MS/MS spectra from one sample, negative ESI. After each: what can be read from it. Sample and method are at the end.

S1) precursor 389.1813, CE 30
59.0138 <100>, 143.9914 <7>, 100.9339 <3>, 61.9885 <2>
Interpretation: Best ion formula, uncertain: C18H29O9-. A better scan would help confirm this. Confidence 0.81. The spectrum may be mixed. Retention 1577 s.
Peak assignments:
- 59.0138 C2H3O2-

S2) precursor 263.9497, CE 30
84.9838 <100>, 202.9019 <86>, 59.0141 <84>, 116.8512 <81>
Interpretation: Reads as inorganic or metal-containing ion. Confidence 0.65. Retention 1578 s.

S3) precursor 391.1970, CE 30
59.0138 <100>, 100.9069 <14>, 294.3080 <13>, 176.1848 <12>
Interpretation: Best ion formula, uncertain: C18H31O9-. Confidence 0.85. The spectrum may be mixed. Retention 1578 s.
Peak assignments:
- 59.0138 C2H3O2-

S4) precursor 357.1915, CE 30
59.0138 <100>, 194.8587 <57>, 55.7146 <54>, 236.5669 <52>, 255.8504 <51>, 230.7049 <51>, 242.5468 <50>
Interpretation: Best ion formula, uncertain: C18H29O7-. Some main peaks are unassigned, so the spectrum may be mixed. The spectrum may be mixed. Retention 1578 s.

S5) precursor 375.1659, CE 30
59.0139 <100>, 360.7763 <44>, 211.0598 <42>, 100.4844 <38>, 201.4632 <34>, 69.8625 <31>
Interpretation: Best ion formula, uncertain: C17H27O9-. Some main peaks are unassigned, so the spectrum may be mixed. The spectrum may be mixed. Retention 1579 s.

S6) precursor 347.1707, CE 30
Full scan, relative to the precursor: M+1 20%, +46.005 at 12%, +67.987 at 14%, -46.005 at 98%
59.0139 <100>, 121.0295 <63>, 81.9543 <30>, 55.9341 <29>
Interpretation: Best ion formula, uncertain: C16H27O8-. Confidence 0.89. Retention 1579 s.
Peak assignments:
- 59.0139 C2H3O2-
- 121.0295 C7H5O2-

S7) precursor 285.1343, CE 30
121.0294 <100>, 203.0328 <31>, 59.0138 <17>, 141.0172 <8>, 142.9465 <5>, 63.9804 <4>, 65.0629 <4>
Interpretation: Best ion formula, uncertain: C14H21O6-. Confidence 0.55. The spectrum may be mixed. Retention 1579 s.
Peak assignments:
- 59.0138 C2H3O2-
- 121.0294 C7H5O2- loss of C7H16O4

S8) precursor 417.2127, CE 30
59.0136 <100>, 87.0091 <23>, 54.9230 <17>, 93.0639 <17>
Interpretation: Best ion formula, uncertain: C20H33O9-. Confidence 0.78. The spectrum may be mixed. Retention 1579 s.
Peak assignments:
- 59.0136 C2H3O2-
- 87.0091 C3H3O3-

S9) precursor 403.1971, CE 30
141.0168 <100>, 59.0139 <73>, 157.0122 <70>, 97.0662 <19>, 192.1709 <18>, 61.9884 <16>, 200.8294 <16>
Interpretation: Best ion formula, uncertain: C19H31O9-. Another ion of the same compound would help confirm this. Some main peaks are unassigned, so the spectrum may be mixed. The spectrum may be mixed. Retention 1579 s.

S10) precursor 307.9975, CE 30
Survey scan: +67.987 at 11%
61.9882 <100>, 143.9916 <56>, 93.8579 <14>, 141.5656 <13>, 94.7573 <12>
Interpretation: Reads as salt cluster ion (C6H9NO9Na3-). A better scan would help confirm this. Confidence 0.95. Retention 1579 s.

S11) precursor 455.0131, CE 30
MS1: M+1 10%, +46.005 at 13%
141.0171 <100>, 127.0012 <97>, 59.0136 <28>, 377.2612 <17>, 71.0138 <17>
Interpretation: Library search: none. No formula scored well. Retention 1579 s.

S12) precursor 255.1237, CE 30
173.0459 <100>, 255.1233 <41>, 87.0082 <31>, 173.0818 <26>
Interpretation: Best ion formula, uncertain: C13H19O5-. Confidence 0.90. The spectrum may be mixed. Retention 1579 s.
Peak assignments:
- 87.0082 C3H3O3- loss of C10H16O2
- 173.0459 C7H9O5- loss of C6H10
- 173.0818 C8H13O4- loss of C5H6O
- 255.1233 precursor

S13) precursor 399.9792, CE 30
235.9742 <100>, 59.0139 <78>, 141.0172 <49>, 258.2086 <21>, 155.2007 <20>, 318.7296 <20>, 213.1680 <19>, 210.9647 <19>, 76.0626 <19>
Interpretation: Reads as salt cluster ion (C8H14NO10PNa2K-). Confidence 0.83. The spectrum may be mixed. Retention 1579 s.

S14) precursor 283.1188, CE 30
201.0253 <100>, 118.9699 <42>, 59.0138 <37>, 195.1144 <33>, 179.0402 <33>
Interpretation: Best ion formula, uncertain: C14H19O6-. Another ion of the same compound would help confirm this. The spectrum may be mixed. Retention 1580 s.

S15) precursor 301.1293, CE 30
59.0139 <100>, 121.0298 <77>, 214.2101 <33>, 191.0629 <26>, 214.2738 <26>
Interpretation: Best ion formula, uncertain: C14H21O7-. Confidence 0.71. The spectrum may be mixed. Retention 1580 s.
Peak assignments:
- 59.0139 C2H3O2-
- 121.0298 C7H5O2- loss of C7H16O5

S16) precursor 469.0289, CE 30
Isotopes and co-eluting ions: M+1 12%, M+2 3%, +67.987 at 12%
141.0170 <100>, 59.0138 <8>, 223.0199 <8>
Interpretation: Reads as salt cluster ion (C12H18O12Na5-). Confidence 0.92. Retention 1580 s.

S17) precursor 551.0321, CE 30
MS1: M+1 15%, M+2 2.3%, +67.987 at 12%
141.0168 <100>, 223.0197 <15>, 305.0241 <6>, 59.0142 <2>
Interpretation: Reads as salt cluster ion (C14H21O14Na6-). Confidence 0.94. Retention 1580 s.

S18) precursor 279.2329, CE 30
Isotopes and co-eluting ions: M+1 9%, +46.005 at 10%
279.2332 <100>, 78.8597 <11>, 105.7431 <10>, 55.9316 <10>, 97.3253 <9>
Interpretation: Ion formula C18H31O2-; adduct and structure open. A better scan would help confirm this. Retention 1580 s.

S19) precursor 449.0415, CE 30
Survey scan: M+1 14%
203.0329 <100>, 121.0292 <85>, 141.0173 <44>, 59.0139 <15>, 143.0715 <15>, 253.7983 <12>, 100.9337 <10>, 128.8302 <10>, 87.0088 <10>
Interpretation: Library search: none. No formula scored well. Retention 1580 s.

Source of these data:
Organism: Caenorhabditis elegans
Mass spectrometer: Thermo Orbitrap ID-X Tribrid
Preparation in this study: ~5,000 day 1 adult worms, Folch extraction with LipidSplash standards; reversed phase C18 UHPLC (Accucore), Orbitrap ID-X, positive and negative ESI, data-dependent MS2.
Medium: NGM plates with OP50, 51 mM NaCl
Genotype: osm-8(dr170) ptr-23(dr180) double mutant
Time: day 1 adult
Method: negative mode lipidomics, C18
Material: whole worms (day 1 adults)
Title: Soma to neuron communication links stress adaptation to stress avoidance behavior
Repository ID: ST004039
